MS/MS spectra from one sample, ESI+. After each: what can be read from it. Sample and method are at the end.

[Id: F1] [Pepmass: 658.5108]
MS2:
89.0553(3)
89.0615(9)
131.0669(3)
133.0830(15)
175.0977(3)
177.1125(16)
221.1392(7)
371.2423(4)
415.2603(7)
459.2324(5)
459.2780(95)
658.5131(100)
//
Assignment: Ion formula probably C33H72NO11+. Estimated probability 0.71. Eluted at 1979 s.
Candidates for C33H68O11 [M+NH4]+, with the chance of each: CCCCCCCCCCCC(C)OCCOCCOCCOCCOCCOCCOCCOCCOCCOCCO, p=0.28; C13-Alcohol-10-ethoxylate, CCCCCCCCCCCCCOCCOCCOCCOCCOCCOCCOCCOCCOCCOCCO, p=0.10; not listed, p=0.62
Annotated peaks: 177.1125 C8H17O4+; 221.1392 C10H21O5+; 459.2780 C20H43O11+; 658.5131 C33H72NO11+ (precursor)

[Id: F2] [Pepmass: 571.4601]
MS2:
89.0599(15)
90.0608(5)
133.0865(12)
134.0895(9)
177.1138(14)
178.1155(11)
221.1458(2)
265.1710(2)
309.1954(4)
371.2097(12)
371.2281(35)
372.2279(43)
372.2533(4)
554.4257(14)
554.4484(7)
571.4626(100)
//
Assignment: Composition C29H64NO9+; not identified further. What was isolated is the M+1 isotope of that ion. Eluted at 1990 s.

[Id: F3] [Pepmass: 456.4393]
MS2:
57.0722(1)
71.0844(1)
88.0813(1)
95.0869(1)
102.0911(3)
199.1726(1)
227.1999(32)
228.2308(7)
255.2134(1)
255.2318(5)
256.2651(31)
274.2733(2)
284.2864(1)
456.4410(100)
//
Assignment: Ion formula probably C28H58NO3+. Estimated probability 0.83. Eluted at 1995 s.
Annotated peaks: 102.0911 C5H12NO+; 227.1999 C14H27O2+; 228.2308 C14H30NO+; 255.2318 C16H31O2+; 256.2651 C16H34NO+; 274.2733 C16H36NO2+; 456.4410 C28H58NO3+ (precursor)

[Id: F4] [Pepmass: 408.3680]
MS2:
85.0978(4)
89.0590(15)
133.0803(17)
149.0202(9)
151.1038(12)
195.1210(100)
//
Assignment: Ion formula probably C22H50NO5+. The call may need more than this one scan. Eluted at 2039 s.

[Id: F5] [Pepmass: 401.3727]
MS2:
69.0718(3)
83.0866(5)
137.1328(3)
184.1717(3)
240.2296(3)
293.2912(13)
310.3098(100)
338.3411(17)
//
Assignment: Ion formula probably C23H49N2O3+. Estimated probability 0.83. Eluted at 2000 s.
Annotated peaks: 83.0866 C6H11+; 310.3098 C20H40NO+; 338.3411 C22H44NO+

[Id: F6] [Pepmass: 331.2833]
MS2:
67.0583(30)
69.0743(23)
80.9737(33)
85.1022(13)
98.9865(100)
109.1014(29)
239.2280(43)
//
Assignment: Ion formula probably C19H39O4+. Eluted at 2024 s.

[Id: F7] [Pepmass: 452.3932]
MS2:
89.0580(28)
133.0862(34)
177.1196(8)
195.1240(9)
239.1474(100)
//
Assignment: Ion formula probably C24H54NO6+. The call may need more than this one scan. Eluted at 2040 s.

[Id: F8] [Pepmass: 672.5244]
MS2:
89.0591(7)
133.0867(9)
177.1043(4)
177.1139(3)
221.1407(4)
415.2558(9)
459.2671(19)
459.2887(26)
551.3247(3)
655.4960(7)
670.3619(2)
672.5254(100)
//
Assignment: Ion formula probably C34H74NO11+. Eluted at 2037 s.

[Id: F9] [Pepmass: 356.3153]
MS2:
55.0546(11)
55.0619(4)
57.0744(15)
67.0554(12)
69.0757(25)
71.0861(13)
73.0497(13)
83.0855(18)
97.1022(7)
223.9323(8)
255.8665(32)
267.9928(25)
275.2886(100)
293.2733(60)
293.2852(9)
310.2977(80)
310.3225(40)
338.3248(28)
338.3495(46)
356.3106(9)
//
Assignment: Ion formula probably C21H42NO3+. Much of the strong signal is not assigned to this ion. Eluted at 1995 s.

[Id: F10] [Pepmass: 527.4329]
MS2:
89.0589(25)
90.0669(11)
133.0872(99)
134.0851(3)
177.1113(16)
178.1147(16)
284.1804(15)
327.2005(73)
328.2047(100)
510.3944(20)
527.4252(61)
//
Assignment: Likely formula C27H56O8 ([M+NH4]+, ion C27H60NO8+). Likely class: Organooxygen compounds. What was isolated is the M+1 isotope of that ion. Estimated probability 0.82. Eluted at 1994 s.

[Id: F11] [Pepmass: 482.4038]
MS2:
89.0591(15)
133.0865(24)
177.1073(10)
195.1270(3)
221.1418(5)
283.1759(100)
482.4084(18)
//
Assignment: Likely formula C25H52O7 ([M+NH4]+, ion C25H56NO7+). Estimated probability 0.87. Eluted at 1995 s.
Candidates for C25H52O7 [M+NH4]+, with the chance of each: CCCCCCCCCCCCCOCCOCCOCCOCCOCCOCCO, p=0.24; CCCCCCCCCCCC(C)OCCOCCOCCOCCOCCOCCO (in silico), p=0.08; not listed, p=0.68
Annotated peaks: 283.1759 C12H27O7+; 482.4084 C25H56NO7+ (precursor)

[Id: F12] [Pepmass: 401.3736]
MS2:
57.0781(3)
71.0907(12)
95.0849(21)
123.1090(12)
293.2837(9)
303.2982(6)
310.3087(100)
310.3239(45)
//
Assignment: Ion formula probably C23H49N2O3+. This scan alone may not settle the call. Estimated probability 0.80. Eluted at 1995 s.
Annotated peaks: 95.0849 C7H11+; 293.2837 C20H37O+; 310.3087 C20H40NO+

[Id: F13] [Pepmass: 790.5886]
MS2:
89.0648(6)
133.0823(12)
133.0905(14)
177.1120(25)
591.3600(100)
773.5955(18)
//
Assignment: Ion formula probably C39H84NO14+. The call may need more than this one scan. Estimated probability 0.57. Eluted at 1978 s.
Candidates for C39H80O14 [M+NH4]+, with the chance of each: CCCCCCCCCCCCCOCCOCCOCCOCCOCCOCCOCCOCCOCCOCCOCCOCCOCCO, p=0.14; CC(C)CCCCCCCCCCOCCOCCOCCOCCOCCOCCOCCOCCOCCOCCOCCOCCOCCO, p=0.03; not listed, p=0.83
Annotated peaks: 177.1120 C8H17O4+; 591.3600 C26H55O14+

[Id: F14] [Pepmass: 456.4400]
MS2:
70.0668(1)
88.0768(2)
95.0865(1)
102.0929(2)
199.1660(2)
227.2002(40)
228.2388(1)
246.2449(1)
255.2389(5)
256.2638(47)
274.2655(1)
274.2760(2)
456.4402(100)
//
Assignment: Ion formula probably C28H58NO3+. Estimated probability 0.83. Eluted at 1994 s.
Annotated peaks: 227.2002 C14H27O2+; 256.2638 C16H34NO+; 274.2760 C16H36NO2+; 456.4402 C28H58NO3+ (precursor)

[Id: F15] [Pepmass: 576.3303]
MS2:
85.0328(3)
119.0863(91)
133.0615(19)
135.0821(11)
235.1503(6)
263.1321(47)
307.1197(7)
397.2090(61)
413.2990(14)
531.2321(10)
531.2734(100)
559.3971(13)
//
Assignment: Losses from the precursor: C2H7N to 531.2734. Fragments with one fitting formula: 119.0863 C9H11+. Eluted at 2011 s.

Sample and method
Source given for the study: vinegar
Acquired on: Agilent 5977B,  TripleTOF5600
Sample: material: commercial vinegar
Study: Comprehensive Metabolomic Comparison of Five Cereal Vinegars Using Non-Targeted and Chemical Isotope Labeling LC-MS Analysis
Tags: GC-MS, LC-MS
Repository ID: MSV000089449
